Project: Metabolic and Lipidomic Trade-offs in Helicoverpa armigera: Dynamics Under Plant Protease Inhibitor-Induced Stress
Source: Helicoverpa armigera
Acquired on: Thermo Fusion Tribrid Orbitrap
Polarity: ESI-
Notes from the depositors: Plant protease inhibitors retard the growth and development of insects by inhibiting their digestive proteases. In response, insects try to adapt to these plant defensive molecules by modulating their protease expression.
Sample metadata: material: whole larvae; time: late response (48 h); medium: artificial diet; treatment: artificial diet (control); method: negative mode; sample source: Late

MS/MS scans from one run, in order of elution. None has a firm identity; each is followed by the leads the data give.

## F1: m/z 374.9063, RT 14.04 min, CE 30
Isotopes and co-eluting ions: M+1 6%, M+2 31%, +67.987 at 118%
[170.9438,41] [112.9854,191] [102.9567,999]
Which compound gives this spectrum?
Probably not a sample metabolite as such: salt cluster ion, C5H5O10ClNa5-. Confidence 0.97.

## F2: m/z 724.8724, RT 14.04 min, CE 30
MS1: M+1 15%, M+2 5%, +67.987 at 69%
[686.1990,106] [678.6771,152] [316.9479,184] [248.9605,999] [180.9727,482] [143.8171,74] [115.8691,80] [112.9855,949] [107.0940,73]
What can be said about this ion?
Probably not a sample metabolite as such: salt cluster ion, C11H7O18F6Na8-. Confidence 0.87.

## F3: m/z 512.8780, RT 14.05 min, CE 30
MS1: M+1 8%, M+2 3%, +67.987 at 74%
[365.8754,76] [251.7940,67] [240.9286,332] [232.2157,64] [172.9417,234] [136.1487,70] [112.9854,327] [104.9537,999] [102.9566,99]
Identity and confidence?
Likely inorganic or metal-containing ion. Confidence 0.80.

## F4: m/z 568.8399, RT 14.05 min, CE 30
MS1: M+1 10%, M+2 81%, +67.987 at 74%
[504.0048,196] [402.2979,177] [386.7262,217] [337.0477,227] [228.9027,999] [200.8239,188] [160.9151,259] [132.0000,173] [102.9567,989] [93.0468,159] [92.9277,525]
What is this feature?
Likely inorganic or metal-containing ion. Confidence 0.80.

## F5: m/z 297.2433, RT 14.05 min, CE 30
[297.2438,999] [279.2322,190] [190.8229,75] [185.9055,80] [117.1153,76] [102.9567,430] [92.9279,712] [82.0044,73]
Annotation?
Likely inorganic or metal-containing ion. Confidence 0.80. The spectrum may be mixed.

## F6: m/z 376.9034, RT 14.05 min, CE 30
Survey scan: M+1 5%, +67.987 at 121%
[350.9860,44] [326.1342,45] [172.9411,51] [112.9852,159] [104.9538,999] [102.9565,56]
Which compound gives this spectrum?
Likely inorganic or metal-containing ion. Confidence 0.80.

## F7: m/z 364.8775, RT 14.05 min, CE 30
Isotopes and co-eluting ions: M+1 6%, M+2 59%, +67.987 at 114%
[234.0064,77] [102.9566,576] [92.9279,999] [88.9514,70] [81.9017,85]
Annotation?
Likely inorganic or metal-containing ion. Confidence 0.65.

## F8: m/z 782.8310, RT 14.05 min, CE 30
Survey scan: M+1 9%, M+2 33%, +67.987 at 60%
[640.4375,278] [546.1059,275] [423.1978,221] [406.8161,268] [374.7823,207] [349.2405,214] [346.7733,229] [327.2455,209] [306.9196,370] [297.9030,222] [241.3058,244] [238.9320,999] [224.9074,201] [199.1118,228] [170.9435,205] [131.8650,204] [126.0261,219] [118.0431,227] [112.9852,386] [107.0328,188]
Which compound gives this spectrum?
Probably not a sample metabolite as such: salt cluster ion, C11H11O22ClNa11-. This scan alone may not settle the call. Confidence 0.90.

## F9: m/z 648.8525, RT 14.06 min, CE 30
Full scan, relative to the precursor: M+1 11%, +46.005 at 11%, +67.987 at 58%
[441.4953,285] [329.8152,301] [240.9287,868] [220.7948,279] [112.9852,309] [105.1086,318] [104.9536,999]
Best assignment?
Likely inorganic or metal-containing ion. Confidence 0.80.

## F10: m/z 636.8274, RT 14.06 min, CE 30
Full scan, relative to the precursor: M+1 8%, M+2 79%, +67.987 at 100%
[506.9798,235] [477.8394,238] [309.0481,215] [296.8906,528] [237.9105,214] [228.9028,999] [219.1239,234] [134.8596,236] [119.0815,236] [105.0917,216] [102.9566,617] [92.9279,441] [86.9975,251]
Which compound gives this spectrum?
Likely inorganic or metal-containing ion. Confidence 0.65.

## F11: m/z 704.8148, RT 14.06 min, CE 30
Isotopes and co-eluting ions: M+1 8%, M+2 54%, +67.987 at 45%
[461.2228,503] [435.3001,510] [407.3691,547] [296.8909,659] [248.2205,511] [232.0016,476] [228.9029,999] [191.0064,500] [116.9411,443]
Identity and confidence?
Probably not a sample metabolite as such: salt cluster ion, C9H9O18Cl2Na10-. This scan alone may not settle the call. Confidence 0.90.

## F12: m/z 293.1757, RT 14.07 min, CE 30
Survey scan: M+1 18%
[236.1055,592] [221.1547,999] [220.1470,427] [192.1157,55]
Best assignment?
Formula candidates: C17H25O4- (100% of fragment height). Top candidate: [M-H]- of C17H26O4. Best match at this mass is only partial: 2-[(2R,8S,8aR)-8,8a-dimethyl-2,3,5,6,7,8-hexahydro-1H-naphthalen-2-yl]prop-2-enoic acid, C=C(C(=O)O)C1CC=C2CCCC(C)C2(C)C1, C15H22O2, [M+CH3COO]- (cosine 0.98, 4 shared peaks).

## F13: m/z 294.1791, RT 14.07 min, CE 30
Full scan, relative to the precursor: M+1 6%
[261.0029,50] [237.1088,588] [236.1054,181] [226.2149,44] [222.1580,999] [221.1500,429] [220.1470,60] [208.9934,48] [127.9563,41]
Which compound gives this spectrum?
The ion is C17H25O4-. What was isolated is the M+1 isotope of that ion.

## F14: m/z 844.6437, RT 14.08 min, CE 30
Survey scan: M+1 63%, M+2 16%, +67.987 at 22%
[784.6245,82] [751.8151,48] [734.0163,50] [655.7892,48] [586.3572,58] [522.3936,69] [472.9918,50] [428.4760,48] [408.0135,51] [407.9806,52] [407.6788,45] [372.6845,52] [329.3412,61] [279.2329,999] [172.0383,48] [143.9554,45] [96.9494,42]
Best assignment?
Fragment formulas: 784.6245 C45H87NO7P-, 279.2329 C18H31O2-. Tentatively the lipid PC O-38:2 (C46H90NO7P, [M+HCOO]-). Confidence 0.67.

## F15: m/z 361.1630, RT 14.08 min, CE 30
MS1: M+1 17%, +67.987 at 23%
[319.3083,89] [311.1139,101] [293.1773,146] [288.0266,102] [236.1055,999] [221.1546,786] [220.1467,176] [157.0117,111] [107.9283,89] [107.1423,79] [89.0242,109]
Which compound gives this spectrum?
[M-H+HCOONa]- of C17H26O4; best candidate, uncertain: CC(C)(C)C1=CC(O)(CCC(=O)O)C=C(C(C)(C)C)C1=O. This ion alone may not settle the call. Confidence 0.61.

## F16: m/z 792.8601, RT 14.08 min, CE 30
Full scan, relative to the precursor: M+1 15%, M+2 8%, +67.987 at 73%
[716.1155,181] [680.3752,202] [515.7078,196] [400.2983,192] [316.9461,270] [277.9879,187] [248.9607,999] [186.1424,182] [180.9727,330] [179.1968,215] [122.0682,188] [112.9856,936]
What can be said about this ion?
Probably not a sample metabolite as such: salt cluster ion, C12H8O20F6Na9-. Confidence 0.64.

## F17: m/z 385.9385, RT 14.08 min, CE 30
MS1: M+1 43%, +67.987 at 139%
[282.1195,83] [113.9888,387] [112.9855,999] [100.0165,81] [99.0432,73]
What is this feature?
Likely inorganic or metal-containing ion. This scan alone may not settle the call. Confidence 0.78.

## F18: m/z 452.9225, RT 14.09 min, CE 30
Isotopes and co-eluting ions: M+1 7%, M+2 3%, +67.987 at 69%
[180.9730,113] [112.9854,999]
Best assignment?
Probably not a sample metabolite as such: salt cluster ion, C7H7O14Na6-. Confidence 0.96.

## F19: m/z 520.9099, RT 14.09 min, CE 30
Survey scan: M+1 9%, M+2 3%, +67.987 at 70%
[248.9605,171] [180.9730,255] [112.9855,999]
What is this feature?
Likely inorganic or metal-containing ion. Confidence 0.80.
